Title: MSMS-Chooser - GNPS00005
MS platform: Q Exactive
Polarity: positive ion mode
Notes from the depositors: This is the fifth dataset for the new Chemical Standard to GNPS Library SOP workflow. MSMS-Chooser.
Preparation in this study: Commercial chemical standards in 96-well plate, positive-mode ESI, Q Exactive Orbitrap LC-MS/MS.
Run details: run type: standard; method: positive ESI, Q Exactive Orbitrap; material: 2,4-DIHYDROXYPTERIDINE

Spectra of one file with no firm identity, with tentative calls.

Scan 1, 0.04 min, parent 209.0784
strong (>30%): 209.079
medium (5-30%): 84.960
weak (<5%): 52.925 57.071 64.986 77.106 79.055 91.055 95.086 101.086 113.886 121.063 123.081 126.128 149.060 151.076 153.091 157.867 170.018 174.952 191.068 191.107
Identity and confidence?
Neutral losses: H2O to 191.068. Best ion formula, uncertain: C9H14NaO4+. The call may need more than this one scan.

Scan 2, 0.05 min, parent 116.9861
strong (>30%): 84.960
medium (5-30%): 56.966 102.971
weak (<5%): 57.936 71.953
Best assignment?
Likely inorganic or metal-containing ion.

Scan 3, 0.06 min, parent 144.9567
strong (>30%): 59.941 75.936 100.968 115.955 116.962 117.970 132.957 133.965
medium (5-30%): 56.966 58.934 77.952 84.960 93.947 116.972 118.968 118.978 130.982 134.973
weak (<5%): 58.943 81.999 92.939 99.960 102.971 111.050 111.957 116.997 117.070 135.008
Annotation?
Likely inorganic or metal-containing ion.

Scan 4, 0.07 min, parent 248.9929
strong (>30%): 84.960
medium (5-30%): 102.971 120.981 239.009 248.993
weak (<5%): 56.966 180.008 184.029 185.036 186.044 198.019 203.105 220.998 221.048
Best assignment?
Likely inorganic or metal-containing ion.

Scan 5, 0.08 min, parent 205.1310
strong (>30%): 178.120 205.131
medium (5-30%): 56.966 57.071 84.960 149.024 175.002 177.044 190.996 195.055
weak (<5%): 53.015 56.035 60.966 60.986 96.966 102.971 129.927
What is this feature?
Neutral losses: HCN to 178.120. Best ion formula, uncertain: C10H18N2NaO+.

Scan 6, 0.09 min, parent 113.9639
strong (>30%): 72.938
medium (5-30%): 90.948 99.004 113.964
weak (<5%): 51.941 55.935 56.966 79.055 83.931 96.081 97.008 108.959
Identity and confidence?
Probably not a sample metabolite as such: iron adduct ion, FeC2H4NO+.

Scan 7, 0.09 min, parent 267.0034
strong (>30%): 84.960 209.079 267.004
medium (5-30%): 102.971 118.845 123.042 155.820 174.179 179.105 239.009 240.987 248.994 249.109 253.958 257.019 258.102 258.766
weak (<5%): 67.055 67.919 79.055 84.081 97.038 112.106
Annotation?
Neutral losses: H2O to 248.994, CO to 239.009.

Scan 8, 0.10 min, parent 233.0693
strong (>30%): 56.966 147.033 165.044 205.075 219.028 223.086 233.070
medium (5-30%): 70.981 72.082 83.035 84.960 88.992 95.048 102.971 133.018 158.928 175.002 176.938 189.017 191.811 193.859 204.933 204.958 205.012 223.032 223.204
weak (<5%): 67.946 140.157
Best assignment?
Probably not a sample metabolite as such: calcium adduct ion, CaC8H17O5+.

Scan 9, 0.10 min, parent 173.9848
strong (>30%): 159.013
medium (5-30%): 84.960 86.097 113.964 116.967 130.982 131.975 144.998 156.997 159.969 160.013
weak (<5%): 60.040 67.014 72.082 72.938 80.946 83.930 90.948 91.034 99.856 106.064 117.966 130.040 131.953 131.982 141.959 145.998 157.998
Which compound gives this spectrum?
Likely inorganic or metal-containing ion.

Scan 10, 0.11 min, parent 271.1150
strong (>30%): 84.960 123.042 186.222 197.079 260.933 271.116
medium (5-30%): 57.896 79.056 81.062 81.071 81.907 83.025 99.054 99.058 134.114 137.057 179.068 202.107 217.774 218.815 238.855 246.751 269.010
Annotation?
Best ion formula, uncertain: C11H20NaO6+. The call may need more than this one scan.

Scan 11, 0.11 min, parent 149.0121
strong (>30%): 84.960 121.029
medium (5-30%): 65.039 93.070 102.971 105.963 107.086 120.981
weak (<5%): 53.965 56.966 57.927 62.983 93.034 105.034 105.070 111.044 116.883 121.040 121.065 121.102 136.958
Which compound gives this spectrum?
Neutral losses: C2H6O to 102.971.

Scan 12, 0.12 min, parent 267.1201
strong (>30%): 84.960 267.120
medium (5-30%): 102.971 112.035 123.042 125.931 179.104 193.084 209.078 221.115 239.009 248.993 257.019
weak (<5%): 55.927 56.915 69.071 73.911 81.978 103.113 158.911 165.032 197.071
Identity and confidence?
Neutral losses: CH2O2 to 221.115. Ion formula C12H20NaO5+; adduct and structure open. This scan alone may not settle the call.

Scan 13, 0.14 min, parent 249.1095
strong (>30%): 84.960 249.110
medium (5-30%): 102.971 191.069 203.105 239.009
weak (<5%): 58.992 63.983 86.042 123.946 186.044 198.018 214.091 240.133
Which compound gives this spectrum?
Best ion formula, uncertain: C12H18NaO4+. The call may need more than this one scan. Some main peaks are unassigned, so the spectrum may be mixed.

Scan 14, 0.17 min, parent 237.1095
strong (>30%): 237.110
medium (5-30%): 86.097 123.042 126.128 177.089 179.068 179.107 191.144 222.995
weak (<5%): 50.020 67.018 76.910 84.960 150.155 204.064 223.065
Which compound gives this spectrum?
Neutral losses: C2H4O2 to 177.089. Small ions: 67.018 C4H3O+.

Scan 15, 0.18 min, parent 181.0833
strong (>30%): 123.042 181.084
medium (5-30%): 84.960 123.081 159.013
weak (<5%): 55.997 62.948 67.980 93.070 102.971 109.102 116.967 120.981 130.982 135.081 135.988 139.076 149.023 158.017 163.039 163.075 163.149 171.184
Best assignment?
Best ion formula, uncertain: C8H14NaO3+.
Candidates for C8H14O3 [M+Na]+, with the chance of each: 27% 1-hydroxypropyl 2-methylbut-2-enoate, CC=C(C)C(=O)OC(O)CC; 9% 4-hydroxy-4-methylheptane-2,6-dione, CC(=O)CC(C)(O)CC(C)=O; 7% 1-hydroxypropyl 3-methylbut-2-enoate, CCC(O)OC(=O)C=C(C)C; 6% 6-hydroxy-6-methylheptane-2,4-dione, CC(=O)CC(=O)CC(C)(C)O; 51% not listed
